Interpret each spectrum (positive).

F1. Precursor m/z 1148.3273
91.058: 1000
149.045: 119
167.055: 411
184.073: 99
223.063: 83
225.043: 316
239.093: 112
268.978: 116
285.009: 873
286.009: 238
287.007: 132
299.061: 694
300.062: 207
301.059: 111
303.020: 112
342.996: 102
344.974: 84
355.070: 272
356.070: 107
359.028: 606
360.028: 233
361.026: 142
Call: Likely siloxane background ion. (p = 0.95). Eluted at 3408 s.

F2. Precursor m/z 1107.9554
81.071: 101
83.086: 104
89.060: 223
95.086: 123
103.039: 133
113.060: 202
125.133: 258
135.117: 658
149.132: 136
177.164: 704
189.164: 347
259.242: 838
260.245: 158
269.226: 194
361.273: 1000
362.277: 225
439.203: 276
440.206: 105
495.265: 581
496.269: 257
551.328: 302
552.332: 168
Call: Low-mass fragments fit 125.133 C9H17+, 103.039 C4H7O3+, 89.060 C4H9O2+, 83.086 C6H11+, 81.071 C6H9+. Often a marker: 89.060 (polyethylene glycol unit); isomers are possible. Eluted at 3414 s.

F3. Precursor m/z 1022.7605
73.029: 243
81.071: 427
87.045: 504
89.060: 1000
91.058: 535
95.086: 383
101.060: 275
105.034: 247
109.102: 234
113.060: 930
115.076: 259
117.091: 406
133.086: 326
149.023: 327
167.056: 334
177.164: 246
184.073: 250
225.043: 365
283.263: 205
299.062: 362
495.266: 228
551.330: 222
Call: Low-mass fragments fit 89.060 C4H9O2+, 87.045 C4H7O2+, 81.071 C6H9+, 73.029 C3H5O2+. Often a marker: 89.060 (polyethylene glycol unit); isomers are possible. Eluted at 3408 s.

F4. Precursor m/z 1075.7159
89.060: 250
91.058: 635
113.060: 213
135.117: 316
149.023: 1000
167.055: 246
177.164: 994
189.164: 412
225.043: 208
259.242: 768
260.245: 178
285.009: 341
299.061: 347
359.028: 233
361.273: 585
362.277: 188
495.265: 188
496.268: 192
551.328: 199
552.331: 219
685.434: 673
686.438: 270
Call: Low-mass fragments fit 89.060 C4H9O2+. Often a marker: 89.060 (polyethylene glycol unit); isomers are possible. Eluted at 3413 s.

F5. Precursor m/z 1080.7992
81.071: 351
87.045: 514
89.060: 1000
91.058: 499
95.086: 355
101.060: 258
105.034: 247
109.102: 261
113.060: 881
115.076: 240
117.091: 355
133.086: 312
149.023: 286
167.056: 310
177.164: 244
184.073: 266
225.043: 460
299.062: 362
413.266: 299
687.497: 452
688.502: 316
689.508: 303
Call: Low-mass fragments fit 89.060 C4H9O2+, 87.045 C4H7O2+, 81.071 C6H9+. Often a marker: 89.060 (polyethylene glycol unit); isomers are possible. Eluted at 3430 s.

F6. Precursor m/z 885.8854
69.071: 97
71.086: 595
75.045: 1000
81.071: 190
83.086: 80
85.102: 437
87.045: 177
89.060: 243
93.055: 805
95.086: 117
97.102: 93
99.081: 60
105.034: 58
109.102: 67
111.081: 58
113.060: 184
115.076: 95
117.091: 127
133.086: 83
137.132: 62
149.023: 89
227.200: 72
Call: A weak lead: MG O-25:0, C28H58O3, [2M+H]+. Another ion of the same compound would help confirm this. (p = 0.54). Eluted at 3406 s.
Peak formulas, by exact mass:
227.200: C14H27O2+
137.132: C10H17+
117.091: C6H13O2+
115.076: C6H11O2+
113.060: C6H9O2+
111.081: C7H11O+
109.102: C8H13+
99.081: C6H11O+
97.102: C7H13+
95.086: C7H11+
93.055: C3H9O3+
87.045: C4H7O2+
85.102: C6H13+
83.086: C6H11+
81.071: C6H9+
75.045: C3H7O2+
71.086: C5H11+
69.071: C5H9+

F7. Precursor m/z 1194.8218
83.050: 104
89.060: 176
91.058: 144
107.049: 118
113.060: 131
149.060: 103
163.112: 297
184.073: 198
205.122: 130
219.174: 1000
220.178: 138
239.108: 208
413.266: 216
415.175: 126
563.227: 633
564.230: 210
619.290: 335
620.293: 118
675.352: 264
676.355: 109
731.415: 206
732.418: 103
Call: Low-mass fragments fit 89.060 C4H9O2+. Often a marker: 89.060 (polyethylene glycol unit); isomers are possible. Eluted at 3407 s.

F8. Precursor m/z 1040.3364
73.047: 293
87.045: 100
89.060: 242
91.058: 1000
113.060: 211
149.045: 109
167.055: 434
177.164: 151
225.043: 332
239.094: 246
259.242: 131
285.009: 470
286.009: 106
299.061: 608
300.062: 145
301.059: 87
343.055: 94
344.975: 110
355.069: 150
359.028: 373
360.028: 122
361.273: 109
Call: Likely siloxane background ion. (p = 0.95). Eluted at 3413 s.

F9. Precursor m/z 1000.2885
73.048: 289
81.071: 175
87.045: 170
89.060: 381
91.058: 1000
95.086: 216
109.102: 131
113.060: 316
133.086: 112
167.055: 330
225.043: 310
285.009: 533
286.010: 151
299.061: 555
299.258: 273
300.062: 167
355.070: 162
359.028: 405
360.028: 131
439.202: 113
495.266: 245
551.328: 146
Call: Low-mass fragments fit 89.060 C4H9O2+, 87.045 C4H7O2+, 81.071 C6H9+. Often a marker: 89.060 (polyethylene glycol unit); isomers are possible. Eluted at 3421 s.

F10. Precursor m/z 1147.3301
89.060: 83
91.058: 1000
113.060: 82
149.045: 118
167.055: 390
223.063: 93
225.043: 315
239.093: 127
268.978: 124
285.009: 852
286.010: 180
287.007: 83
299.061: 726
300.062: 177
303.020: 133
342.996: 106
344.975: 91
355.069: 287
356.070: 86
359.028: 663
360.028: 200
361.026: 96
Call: Likely siloxane background ion. (p = 0.95). Eluted at 3419 s.

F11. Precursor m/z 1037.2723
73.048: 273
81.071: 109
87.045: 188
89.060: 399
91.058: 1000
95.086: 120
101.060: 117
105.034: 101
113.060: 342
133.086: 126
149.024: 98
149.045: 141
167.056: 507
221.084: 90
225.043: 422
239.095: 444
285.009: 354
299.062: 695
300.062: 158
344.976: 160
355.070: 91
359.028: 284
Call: Likely siloxane background ion. (p = 0.95). Eluted at 3421 s.

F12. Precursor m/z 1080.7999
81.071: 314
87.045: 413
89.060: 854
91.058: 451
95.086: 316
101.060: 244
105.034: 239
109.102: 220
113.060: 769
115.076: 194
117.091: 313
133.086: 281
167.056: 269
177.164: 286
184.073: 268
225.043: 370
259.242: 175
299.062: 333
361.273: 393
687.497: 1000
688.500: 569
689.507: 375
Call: Low-mass fragments fit 89.060 C4H9O2+, 87.045 C4H7O2+, 81.071 C6H9+. Often a marker: 89.060 (polyethylene glycol unit); isomers are possible. Eluted at 3419 s.

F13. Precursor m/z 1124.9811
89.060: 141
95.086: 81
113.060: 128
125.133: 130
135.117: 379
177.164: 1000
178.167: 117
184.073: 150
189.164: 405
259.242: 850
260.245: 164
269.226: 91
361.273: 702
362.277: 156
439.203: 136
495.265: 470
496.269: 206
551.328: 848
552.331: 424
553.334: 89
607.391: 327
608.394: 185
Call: Low-mass fragments fit 125.133 C9H17+, 89.060 C4H9O2+. Eluted at 3410 s.

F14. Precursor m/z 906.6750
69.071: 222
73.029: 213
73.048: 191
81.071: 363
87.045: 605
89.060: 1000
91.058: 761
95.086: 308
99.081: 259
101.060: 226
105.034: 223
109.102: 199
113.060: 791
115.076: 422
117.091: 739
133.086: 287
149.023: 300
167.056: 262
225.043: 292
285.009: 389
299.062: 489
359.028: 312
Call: Low-mass fragments fit 89.060 C4H9O2+, 87.045 C4H7O2+, 81.071 C6H9+, 73.029 C3H5O2+, 69.071 C5H9+. Often a marker: 89.060 (polyethylene glycol unit); isomers are possible. Eluted at 3422 s.

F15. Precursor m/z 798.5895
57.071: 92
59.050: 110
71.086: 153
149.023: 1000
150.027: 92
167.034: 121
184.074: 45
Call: Low-mass fragments fit 71.086 C5H11+, 59.050 C3H7O+, 57.071 C4H9+. Eluted at 3436 s.

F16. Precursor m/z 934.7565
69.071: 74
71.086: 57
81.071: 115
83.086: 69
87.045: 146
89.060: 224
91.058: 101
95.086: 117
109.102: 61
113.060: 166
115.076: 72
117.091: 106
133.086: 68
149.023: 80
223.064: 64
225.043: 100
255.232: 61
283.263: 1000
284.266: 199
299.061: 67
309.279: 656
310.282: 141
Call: Low-mass fragments fit 89.060 C4H9O2+, 87.045 C4H7O2+, 83.086 C6H11+, 81.071 C6H9+, 71.086 C5H11+, 69.071 C5H9+. Often a marker: 89.060 (polyethylene glycol unit); isomers are possible. Eluted at 3433 s.

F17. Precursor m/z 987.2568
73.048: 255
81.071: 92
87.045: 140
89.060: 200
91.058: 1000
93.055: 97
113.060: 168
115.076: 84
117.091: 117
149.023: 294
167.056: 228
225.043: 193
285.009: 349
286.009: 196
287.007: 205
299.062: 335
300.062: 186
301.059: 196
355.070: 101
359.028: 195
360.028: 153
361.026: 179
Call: Low-mass fragments fit 93.055 C3H9O3+, 89.060 C4H9O2+, 87.045 C4H7O2+, 81.071 C6H9+. Often a marker: 89.060 (polyethylene glycol unit); isomers are possible. Eluted at 3422 s.

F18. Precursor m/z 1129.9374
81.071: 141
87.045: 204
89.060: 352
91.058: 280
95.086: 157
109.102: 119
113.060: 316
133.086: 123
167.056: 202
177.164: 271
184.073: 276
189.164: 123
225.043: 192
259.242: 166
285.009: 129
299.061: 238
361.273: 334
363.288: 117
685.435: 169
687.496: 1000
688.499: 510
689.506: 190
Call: Low-mass fragments fit 89.060 C4H9O2+, 87.045 C4H7O2+, 81.071 C6H9+. Often a marker: 89.060 (polyethylene glycol unit); isomers are possible. Eluted at 3418 s.

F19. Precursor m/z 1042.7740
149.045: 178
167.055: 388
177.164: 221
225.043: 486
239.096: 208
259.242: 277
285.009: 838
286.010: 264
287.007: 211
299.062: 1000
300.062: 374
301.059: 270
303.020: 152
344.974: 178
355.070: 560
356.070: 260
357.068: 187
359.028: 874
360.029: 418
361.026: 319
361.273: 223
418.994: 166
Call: Likely siloxane background ion. (p = 0.95). Eluted at 3425 s.

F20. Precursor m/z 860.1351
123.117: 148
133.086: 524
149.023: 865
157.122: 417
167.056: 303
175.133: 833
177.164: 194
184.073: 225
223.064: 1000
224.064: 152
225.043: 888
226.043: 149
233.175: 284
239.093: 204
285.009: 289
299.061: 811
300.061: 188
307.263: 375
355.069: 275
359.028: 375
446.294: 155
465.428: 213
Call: Likely siloxane background ion. (p = 0.95). Eluted at 3420 s.

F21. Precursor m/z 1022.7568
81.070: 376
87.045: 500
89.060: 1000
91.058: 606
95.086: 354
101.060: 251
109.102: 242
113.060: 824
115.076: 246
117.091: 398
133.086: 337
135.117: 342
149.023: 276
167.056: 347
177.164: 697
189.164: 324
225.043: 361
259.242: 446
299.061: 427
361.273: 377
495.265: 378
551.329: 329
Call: Tentative composition C51H108NO18+. This spectrum alone may not be enough to confirm it. (p = 0.56). Eluted at 3419 s.
Peak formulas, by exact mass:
361.273: C23H37O3+
259.242: C19H31+
189.164: C14H21+
177.164: C13H21+
167.056: C5H11O6+
135.117: C10H15+
117.091: C6H13O2+
115.076: C6H11O2+
113.060: C6H9O2+
109.102: C8H13+
101.060: C5H9O2+
95.086: C7H11+
89.060: C4H9O2+
87.045: C4H7O2+
81.070: C6H9+

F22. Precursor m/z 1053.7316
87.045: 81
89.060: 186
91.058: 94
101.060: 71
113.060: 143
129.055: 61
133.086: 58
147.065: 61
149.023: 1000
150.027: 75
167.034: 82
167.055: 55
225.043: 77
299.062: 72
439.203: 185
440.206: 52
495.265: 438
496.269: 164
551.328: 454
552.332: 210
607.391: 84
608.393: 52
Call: Low-mass fragments fit 89.060 C4H9O2+, 87.045 C4H7O2+. Often a marker: 89.060 (polyethylene glycol unit); isomers are possible. Eluted at 3418 s.

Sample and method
Species: Theonella swinhoei
Acquired on: Q Exactive
Study design: Extracts of whole Theonella swinhoei (yellow chemotype) sponge were compared with two Entotheonella-enriched cell fractions obtained by differential centrifugation. The aim is to link the sponge's polyketides and modified peptides to the Entotheonella symbiont.
Strain: yellow chemotype
Dataset: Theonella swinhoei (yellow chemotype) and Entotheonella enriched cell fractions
